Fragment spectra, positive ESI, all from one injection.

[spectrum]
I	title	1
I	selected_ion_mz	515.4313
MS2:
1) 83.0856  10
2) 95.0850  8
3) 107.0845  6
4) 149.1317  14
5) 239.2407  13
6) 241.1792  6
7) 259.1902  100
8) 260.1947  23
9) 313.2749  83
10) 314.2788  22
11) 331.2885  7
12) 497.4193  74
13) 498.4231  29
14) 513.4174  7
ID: Tentative composition C30H59O6+. Elutes at 11.3 min.
Peak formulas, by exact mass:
- m/z 83.0856 C6H11+
- m/z 95.0850 C7H11+
- m/z 149.1317 C11H17+
- m/z 241.1792 C14H25O3+
- m/z 259.1902 C14H27O4+
- m/z 497.4193 C30H57O5+ (H2O lost)

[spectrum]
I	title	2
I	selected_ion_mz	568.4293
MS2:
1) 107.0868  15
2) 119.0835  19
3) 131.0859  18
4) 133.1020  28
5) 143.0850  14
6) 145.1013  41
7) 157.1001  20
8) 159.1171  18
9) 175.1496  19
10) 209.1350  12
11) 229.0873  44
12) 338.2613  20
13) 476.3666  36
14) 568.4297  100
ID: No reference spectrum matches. Formula: undetermined. By mass alone: 159.1171 C12H15+, 145.1013 C11H13+, 143.0850 C11H11+, 131.0859 C10H11+. Elutes at 11.3 min.

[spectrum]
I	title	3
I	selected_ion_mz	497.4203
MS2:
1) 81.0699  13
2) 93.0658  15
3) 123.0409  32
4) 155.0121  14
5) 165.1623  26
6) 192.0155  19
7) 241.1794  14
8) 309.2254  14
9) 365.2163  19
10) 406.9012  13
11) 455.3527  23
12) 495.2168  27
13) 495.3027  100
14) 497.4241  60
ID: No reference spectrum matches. Formula: undetermined. By mass alone: 81.0699 C6H9+. Elutes at 11.3 min.

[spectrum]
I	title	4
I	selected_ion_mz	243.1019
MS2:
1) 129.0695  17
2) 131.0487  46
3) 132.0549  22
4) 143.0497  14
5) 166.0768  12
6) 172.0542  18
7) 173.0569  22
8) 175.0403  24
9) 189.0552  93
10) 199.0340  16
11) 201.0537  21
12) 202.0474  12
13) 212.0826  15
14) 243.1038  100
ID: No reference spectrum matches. Formula: undetermined. Mass differences fit C3H6 to 201.0537, C5H8 to 175.0403. By mass alone: 131.0487 C9H7O+, 129.0695 C10H9+. Elutes at 11.3 min.

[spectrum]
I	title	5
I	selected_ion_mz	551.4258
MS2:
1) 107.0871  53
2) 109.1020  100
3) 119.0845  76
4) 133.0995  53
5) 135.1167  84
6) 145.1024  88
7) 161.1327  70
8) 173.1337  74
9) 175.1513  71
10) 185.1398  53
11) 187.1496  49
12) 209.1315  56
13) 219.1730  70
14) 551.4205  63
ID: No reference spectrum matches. Formula: undetermined. By mass alone: 161.1327 C12H17+, 135.1167 C10H15+. Elutes at 11.3 min.

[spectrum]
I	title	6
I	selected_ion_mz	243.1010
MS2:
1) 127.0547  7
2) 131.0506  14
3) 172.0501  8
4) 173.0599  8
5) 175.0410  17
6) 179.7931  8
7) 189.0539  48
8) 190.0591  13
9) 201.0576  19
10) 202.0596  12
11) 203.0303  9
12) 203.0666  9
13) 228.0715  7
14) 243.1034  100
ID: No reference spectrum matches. Formula: undetermined. Elutes at 11.3 min.

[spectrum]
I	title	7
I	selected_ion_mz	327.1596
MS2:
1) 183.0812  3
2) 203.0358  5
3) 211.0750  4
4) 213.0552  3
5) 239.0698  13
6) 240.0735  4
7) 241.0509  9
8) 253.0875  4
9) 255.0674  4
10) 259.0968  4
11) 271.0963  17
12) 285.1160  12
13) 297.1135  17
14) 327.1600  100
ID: The ion is C20H23O4+. This scan alone may not settle the call. Elutes at 11.4 min.

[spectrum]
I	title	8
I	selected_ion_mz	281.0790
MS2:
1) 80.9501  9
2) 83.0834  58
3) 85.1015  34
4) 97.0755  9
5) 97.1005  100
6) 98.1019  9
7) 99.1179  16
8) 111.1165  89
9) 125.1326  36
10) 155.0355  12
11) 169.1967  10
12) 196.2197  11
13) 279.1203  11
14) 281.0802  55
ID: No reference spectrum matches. Formula: undetermined. By mass alone: 125.1326 C9H17+, 111.1165 C8H15+, 97.0755 C5H9N2+, 85.1015 C6H13+. Elutes at 11.4 min.

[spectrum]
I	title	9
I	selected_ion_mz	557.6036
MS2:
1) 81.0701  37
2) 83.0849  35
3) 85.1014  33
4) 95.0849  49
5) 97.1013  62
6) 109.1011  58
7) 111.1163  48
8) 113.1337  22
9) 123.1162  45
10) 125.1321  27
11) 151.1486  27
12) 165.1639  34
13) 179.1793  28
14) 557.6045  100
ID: Tentative composition C40H77+. Estimated probability 0.90. Elutes at 11.4 min.
Peak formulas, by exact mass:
- m/z 81.0701 C6H9+
- m/z 83.0849 C6H11+
- m/z 85.1014 C6H13+
- m/z 95.0849 C7H11+
- m/z 97.1013 C7H13+
- m/z 109.1011 C8H13+
- m/z 111.1163 C8H15+
- m/z 123.1162 C9H15+
- m/z 125.1321 C9H17+
- m/z 151.1486 C11H19+
- m/z 165.1639 C12H21+
- m/z 179.1793 C13H23+
- m/z 557.6045 C40H77+ (precursor)

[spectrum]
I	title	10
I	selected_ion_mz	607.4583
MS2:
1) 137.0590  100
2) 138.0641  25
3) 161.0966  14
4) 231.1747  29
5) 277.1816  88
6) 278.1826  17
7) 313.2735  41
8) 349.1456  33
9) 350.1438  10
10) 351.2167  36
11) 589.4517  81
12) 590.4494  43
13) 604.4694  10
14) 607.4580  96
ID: The ion is C36H63O7+. This scan alone may not settle the call. Elutes at 11.4 min.

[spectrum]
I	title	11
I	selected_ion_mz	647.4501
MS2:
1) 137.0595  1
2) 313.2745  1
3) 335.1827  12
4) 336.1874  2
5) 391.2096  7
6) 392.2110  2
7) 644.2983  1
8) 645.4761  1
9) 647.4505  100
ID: Likely formula C36H64O8 ([M+Na]+, ion C36H64NaO8+). Estimated probability 0.77. Elutes at 11.4 min.
Peak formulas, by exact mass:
- m/z 137.0595 C8H9O2+
- m/z 313.2745 C19H37O3+
- m/z 335.1827 C17H28NaO5+
- m/z 391.2096 C20H32NaO6+
- m/z 647.4505 C36H64NaO8+ (precursor)

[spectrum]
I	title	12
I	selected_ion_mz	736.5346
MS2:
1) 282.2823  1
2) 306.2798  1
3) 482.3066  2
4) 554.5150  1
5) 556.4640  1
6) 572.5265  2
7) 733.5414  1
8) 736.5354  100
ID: Tentative composition C40H75NNaO9+. This scan alone may not settle the call. Elutes at 11.5 min.

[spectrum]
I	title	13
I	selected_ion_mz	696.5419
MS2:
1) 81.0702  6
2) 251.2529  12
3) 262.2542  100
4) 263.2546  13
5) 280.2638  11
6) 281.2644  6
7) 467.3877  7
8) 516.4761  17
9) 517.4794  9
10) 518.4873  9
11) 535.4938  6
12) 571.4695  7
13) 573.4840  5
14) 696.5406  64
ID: The ion is C40H74NO8+. Elutes at 11.5 min.

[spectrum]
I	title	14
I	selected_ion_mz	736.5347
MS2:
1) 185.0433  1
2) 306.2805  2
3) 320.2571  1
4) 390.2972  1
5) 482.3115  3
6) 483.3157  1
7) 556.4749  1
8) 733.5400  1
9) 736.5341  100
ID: Tentative composition C40H75NNaO9+. This scan alone may not settle the call. Elutes at 11.5 min.

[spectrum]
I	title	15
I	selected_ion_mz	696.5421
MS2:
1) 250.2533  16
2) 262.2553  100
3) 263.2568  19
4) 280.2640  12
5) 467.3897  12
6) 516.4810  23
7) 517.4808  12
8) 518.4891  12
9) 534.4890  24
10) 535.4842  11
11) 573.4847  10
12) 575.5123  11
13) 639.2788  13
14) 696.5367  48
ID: The ion is C40H74NO8+. Elutes at 11.5 min.

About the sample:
Sample origin: Citrus sinensis
Instrument: maXis 4G
Preparation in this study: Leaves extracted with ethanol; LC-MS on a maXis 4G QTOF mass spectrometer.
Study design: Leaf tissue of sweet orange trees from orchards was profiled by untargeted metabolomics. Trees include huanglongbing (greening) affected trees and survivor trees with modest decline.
Material: leaf
Extract: ethanol
Method: maXis 4G LC-MS
Dataset: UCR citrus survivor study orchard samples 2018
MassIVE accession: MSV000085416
